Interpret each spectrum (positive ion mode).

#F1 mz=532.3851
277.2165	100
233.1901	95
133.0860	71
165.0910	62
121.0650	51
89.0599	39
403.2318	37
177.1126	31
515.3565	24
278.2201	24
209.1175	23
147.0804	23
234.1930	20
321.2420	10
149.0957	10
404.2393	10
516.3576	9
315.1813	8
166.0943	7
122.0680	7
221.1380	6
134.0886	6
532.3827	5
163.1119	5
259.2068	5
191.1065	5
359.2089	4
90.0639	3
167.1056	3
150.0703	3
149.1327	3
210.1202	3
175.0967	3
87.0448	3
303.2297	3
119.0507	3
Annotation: Likely CC(C)(C)CC(C)(C)c1ccc(OCCOCCOCCOCCOCCOCCOCCO)cc1 (C28H50O8, [M+NH4]+). Likely class: Benzene and substituted derivatives. Estimated probability 0.76. It comes off at 6.6 min.
Peak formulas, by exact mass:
m/z 121.0650 C8H9O+
m/z 147.0804 C10H11O+
m/z 149.0957 C10H13O+
m/z 163.1119 C11H15O+
m/z 165.0910 C10H13O2+
m/z 191.1065 C12H15O2+
m/z 209.1175 C12H17O3+
m/z 233.1901 C16H25O+ (*CCOc1ccc(C(C)(C)CC(C)(C)C)cc1)
m/z 259.2068 C18H27O+
m/z 277.2165 C18H29O2+ (*CCOCCOc1ccc(C(C)(C)CC(C)(C)C)cc1)
m/z 315.1813 C16H27O6+
m/z 359.2089 C18H31O7+ (loss of C10H23NO)
m/z 403.2318 C20H35O8+ (*c1ccc(OCCOCCOCCOCCOCCOCCOCCO)cc1)
m/z 515.3565 C28H51O8+ (loss of NH3)
m/z 532.3827 C28H54NO8+ (precursor)
Chance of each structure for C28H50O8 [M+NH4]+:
CC(C)(C)CC(C)(C)c1ccc(OCCOCCOCCOCCOCCOCCOCCO)cc1 (0.76)
other (0.24)

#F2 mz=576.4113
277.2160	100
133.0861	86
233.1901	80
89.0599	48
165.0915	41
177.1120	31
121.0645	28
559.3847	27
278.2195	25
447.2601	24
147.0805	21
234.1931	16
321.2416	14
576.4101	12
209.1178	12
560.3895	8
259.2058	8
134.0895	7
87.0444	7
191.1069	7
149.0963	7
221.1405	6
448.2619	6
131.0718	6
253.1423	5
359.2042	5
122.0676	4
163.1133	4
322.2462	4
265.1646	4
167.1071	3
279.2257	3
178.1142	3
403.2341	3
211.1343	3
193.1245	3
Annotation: [M+NH4]+ of C30H54O9; best candidate, uncertain: Anapoe-X-114, CC(C)(C)CC(C)(C)c1ccc(OCCOCCOCCOCCOCCOCCOCCOCCO)cc1. Estimated probability 0.51. It comes off at 6.7 min.
Peak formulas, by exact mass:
m/z 87.0444 C4H7O2+
m/z 89.0599 C4H9O2+
m/z 121.0645 C8H9O+
m/z 133.0861 C6H13O3+
m/z 147.0805 C10H11O+
m/z 149.0963 C10H13O+
m/z 165.0915 C10H13O2+
m/z 177.1120 C8H17O4+
m/z 191.1069 C12H15O2+
m/z 209.1178 C12H17O3+
m/z 233.1901 C16H25O+
m/z 253.1423 C14H21O4+
m/z 259.2058 C18H27O+
m/z 277.2160 C18H29O2+
m/z 447.2601 C22H39O9+ (loss of C8H19N)
m/z 559.3847 C30H55O9+ (loss of NH3)
m/z 576.4101 C30H58NO9+ (precursor)
Chance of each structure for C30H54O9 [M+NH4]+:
Anapoe-X-114, CC(C)(C)CC(C)(C)c1ccc(OCCOCCOCCOCCOCCOCCOCCOCCO)cc1 (0.51)
CCCCCCCCc1ccc(OCCOCCOCCOCCOCCOCCOCCOCCO)cc1 (0.11)
other (0.38)

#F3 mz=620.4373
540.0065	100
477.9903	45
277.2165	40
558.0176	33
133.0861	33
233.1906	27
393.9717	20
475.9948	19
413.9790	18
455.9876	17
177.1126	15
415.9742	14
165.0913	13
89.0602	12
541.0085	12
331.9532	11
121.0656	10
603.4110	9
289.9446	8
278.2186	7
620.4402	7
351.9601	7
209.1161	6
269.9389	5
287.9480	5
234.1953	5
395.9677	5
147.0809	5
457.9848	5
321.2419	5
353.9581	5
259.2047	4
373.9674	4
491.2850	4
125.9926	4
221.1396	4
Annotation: The ion is C32H62NO10+. This scan alone may not settle the call. Much of the strong signal is not assigned to this ion. It comes off at 6.7 min.

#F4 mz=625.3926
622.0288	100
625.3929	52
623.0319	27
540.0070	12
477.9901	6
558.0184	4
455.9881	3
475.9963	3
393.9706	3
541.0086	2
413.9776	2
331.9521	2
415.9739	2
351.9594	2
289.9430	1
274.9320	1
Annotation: The ion is C32H58NaO10+. Another ion of the same compound would help confirm this. Much of the strong signal is not assigned to this ion. It comes off at 6.7 min.

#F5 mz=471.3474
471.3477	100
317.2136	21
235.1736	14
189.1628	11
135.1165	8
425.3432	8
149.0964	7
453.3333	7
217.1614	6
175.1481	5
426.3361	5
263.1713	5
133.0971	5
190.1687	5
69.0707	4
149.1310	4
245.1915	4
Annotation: The ion is C30H47O4+. It comes off at 6.8 min.

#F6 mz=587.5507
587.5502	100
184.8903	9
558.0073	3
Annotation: The ion is C36H72N2NaO2+. Another ion of the same compound would help confirm this. It comes off at 9.4 min.

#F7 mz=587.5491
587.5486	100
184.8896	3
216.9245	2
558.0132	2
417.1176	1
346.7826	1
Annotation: Likely inorganic or metal-containing ion. This scan alone may not settle the call. Estimated probability 0.78. It comes off at 9.4 min.

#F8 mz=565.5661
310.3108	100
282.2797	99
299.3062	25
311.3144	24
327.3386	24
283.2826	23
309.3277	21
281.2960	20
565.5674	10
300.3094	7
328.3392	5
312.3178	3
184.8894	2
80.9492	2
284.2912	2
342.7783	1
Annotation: [M+H]+ of C36H72N2O2; probably N-[2-(hexadecanoylamino)ethyl]octadecanamide, CCCCCCCCCCCCCCCCCC(=O)NCCNC(=O)CCCCCCCCCCCCCCC or a near isomer. Likely class: Fatty Acyls. Estimated probability 0.73. It comes off at 9.5 min.
Peak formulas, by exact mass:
m/z 281.2960 C18H37N2+
m/z 282.2797 C18H36NO+
m/z 299.3062 C18H39N2O+
m/z 309.3277 C20H41N2+
m/z 310.3108 C20H40NO+
m/z 327.3386 C20H43N2O+
m/z 565.5674 C36H73N2O2+ (precursor)
Chance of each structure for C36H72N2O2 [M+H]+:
N-[2-(hexadecanoylamino)ethyl]octadecanamide, CCCCCCCCCCCCCCCCCC(=O)NCCNC(=O)CCCCCCCCCCCCCCC (0.73)
other (0.27)

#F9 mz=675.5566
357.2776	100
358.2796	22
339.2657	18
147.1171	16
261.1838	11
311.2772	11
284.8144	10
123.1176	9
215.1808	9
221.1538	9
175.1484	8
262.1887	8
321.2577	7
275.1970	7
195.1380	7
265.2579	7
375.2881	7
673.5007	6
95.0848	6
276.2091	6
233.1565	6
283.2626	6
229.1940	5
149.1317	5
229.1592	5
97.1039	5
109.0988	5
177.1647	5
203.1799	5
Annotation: C42H75O6+; most likely C42H74O6 as [M+H]+. No structure assigned. Likely class: Steroids and steroid derivatives. Estimated probability 0.85. It comes off at 9.6 min.
Peak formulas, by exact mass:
m/z 95.0848 C7H11+
m/z 123.1176 C9H15+
m/z 147.1171 C11H15+
m/z 149.1317 C11H17+
m/z 175.1484 C13H19+
m/z 177.1647 C13H21+
m/z 195.1380 C12H19O2+
m/z 203.1799 C15H23+
m/z 215.1808 C16H23+
m/z 221.1538 C14H21O2+
m/z 229.1592 C16H21O+
m/z 229.1940 C17H25+
m/z 261.1838 C17H25O2+
m/z 283.2626 C18H35O2+
m/z 321.2577 C24H33+
m/z 357.2776 C24H37O2+
m/z 375.2881 C24H39O3+
Chance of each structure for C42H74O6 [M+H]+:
CCCCCCC(O)CCCCCCCCCCC(=O)OC1CCC2(C)C(CCC3C2CC(O)C2(C)C(C(C)CCC(=O)O)CCC32)C1 (in silico) (0.08)
CCCCCCC(O)CCCCCCCCCCC(=O)OC1CCC2(C)C(C1)CC(O)C1C2CCC2(C)C(C(C)CCC(=O)O)CCC12 (in silico) (0.06)
other (0.86)

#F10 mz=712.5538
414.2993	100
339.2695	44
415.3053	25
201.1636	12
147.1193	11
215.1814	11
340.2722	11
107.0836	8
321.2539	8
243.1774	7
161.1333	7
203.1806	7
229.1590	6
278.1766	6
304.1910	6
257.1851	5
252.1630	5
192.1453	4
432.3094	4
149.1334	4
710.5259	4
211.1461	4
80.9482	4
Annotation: Tentatively CCCCCC=CCC=CCCCCCCCC(=O)OC1CCC2(C)C(CCC3C2CC(O)C2(C)C(C(C)CCC(=O)NCC(=O)O)CCC32)C1 or a related isomer (C44H73NO6, [M+H]+). Likely class: Steroids and steroid derivatives. Estimated probability 0.57. It comes off at 9.8 min.
Peak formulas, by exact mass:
m/z 149.1334 C11H17+
m/z 161.1333 C12H17+
m/z 201.1636 C15H21+
m/z 203.1806 C15H23+
m/z 229.1590 C16H21O+
m/z 278.1766 C16H24NO3+
m/z 304.1910 C18H26NO3+
m/z 339.2695 C24H35O+
m/z 414.2993 C26H40NO3+
m/z 432.3094 C26H42NO4+
Chance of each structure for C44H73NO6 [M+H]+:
CCCCCC=CCC=CCCCCCCCC(=O)OC1CCC2(C)C(CCC3C2CC(O)C2(C)C(C(C)CCC(=O)NCC(=O)O)CCC32)C1 (0.57)
other (0.43)

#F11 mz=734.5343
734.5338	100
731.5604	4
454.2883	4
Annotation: Best ion formula, uncertain: C44H73NNaO6+. This scan alone may not settle the call. It comes off at 9.8 min.

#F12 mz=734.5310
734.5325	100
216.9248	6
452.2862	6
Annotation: Best ion formula, uncertain: C44H73NNaO6+. This scan alone may not settle the call. It comes off at 10.0 min.

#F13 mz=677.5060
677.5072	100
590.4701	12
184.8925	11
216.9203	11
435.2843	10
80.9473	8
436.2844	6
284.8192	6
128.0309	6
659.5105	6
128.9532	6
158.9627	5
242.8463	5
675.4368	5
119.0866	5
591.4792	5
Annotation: The ion is C37H70N2NaO7+. This scan alone may not settle the call. It comes off at 10.1 min.

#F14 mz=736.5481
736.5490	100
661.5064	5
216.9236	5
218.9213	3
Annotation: Best ion formula, uncertain: C44H75NNaO6+. This scan alone may not settle the call. It comes off at 10.2 min.

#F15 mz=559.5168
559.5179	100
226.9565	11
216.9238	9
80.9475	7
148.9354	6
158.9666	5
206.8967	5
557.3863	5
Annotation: Likely inorganic or metal-containing ion. Estimated probability 0.80. It comes off at 10.6 min.

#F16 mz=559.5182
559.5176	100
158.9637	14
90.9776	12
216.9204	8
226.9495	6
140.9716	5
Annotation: Likely inorganic or metal-containing ion. This scan alone may not settle the call. Estimated probability 0.71. It comes off at 11.1 min.

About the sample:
Source: Homo sapiens
MS platform: maXis
Preparation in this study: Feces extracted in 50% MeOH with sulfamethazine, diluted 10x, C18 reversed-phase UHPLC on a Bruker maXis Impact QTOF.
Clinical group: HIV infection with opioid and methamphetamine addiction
Extract: 50% methanol
Method: C18 RP-UHPLC, Bruker maXis Impact
Material: feces
Treatment: with buffer
Project: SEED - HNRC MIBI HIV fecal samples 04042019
Tags: CMI, SEED, HIV, fecal, Human
